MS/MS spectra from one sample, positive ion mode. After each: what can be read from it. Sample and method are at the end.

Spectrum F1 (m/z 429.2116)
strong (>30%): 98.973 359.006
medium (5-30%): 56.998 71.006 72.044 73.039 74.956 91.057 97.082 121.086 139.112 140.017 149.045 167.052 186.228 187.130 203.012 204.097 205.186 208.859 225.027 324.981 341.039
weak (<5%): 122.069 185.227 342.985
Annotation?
No confident match or formula. RT = 107 s

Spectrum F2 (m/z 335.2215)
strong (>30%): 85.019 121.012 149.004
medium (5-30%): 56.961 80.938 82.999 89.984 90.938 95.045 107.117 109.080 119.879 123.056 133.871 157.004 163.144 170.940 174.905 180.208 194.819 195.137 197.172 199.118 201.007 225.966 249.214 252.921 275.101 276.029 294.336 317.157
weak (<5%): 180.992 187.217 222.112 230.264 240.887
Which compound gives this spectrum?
Tentative composition C20H31O4+. RT = 108 s

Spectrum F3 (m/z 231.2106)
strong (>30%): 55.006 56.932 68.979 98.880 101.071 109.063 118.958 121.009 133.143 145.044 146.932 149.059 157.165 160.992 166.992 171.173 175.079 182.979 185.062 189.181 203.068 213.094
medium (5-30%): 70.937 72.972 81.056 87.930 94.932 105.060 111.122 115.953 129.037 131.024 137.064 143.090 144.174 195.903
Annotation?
Unknown. RT = 108 s

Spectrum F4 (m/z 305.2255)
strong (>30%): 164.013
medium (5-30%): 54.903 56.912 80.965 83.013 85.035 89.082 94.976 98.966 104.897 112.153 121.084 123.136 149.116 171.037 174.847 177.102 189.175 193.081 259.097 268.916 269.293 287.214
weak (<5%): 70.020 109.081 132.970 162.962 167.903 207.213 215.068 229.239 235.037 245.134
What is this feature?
Ranked ion formulas (unconfirmed): C15H33N2O2S+ (score 0.11, explains 25%). Precursor loses H2O to 287.214. RT = 108 s

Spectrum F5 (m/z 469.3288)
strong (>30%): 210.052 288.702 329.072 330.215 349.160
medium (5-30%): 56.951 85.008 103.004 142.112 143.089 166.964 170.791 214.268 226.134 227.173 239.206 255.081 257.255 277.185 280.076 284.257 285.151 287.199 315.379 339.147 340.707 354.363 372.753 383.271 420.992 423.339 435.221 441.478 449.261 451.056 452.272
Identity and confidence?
Tentative composition C28H46NaO4+. This ion alone may not settle the call. RT = 110 s

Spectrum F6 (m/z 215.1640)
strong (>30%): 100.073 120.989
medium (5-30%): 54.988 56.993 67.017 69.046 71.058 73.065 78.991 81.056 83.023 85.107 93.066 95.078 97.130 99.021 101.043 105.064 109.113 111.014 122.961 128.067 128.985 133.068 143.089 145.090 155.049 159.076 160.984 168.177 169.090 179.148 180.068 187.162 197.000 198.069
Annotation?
Not annotated. RT = 110 s

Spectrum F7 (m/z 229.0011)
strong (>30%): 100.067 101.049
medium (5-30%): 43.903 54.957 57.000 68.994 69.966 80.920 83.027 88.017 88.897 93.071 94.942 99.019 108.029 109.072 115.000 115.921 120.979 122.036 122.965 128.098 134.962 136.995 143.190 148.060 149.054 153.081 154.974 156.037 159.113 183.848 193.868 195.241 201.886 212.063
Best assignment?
Not annotated. RT = 111 s

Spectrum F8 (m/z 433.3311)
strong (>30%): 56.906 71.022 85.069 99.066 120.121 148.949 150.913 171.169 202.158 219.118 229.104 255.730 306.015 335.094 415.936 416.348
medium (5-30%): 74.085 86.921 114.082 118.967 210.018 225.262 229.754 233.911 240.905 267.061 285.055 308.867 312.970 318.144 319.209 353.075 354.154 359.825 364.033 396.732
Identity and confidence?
Tentative composition C27H45O4+. Some main peaks are unassigned, so the spectrum may be mixed. RT = 112 s

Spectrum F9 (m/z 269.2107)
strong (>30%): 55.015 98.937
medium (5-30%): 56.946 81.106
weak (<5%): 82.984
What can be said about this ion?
Tentative composition C16H29O3+. A better scan would help confirm this. Some main peaks are unassigned, so the spectrum may be mixed. RT = 113 s

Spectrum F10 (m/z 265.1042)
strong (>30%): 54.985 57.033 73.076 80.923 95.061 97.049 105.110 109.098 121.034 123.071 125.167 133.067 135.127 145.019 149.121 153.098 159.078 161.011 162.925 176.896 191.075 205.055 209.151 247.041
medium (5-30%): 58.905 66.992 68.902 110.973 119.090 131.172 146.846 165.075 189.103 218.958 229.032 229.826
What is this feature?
Not annotated. RT = 113 s

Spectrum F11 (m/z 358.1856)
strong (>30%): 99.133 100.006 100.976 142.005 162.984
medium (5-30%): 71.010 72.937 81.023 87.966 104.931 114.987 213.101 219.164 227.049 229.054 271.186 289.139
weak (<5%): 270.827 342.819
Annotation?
Tentative composition C17H28NO7+. A better scan would help confirm this. Some main peaks are unassigned, so the spectrum may be mixed. RT = 113 s

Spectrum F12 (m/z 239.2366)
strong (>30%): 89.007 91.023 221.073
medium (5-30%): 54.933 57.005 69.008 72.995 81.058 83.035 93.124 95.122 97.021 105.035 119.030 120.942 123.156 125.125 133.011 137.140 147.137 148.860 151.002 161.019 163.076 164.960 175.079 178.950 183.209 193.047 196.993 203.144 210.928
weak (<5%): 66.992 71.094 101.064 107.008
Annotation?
Unassigned. RT = 113 s

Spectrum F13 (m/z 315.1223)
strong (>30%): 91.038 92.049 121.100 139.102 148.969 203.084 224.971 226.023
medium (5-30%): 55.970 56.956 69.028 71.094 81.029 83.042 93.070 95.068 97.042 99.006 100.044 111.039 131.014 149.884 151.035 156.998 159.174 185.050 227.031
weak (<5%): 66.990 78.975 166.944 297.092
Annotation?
Unassigned. RT = 113 s

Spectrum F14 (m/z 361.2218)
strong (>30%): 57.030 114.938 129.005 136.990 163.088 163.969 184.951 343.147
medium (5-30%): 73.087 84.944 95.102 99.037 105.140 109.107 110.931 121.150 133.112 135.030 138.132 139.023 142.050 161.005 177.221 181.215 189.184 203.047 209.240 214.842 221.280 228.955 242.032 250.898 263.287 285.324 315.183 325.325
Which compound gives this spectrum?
Unassigned. RT = 113 s

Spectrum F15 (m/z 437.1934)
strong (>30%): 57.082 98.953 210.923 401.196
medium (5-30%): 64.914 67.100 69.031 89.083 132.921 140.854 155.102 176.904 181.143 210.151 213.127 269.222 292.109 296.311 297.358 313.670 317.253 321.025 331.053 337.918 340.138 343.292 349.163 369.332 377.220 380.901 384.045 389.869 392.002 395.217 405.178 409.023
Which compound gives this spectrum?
Tentative composition C24H30NaO6+. RT = 114 s

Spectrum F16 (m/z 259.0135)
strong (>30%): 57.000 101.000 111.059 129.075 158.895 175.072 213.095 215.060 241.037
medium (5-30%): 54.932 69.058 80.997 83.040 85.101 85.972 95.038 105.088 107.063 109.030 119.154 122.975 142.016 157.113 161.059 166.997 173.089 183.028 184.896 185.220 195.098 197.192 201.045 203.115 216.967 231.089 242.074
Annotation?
Precursor loses C3H6 to 216.967. RT = 115 s

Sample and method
Sample origin: Homo sapiens
Instrument: Orbitrap Eclipse
This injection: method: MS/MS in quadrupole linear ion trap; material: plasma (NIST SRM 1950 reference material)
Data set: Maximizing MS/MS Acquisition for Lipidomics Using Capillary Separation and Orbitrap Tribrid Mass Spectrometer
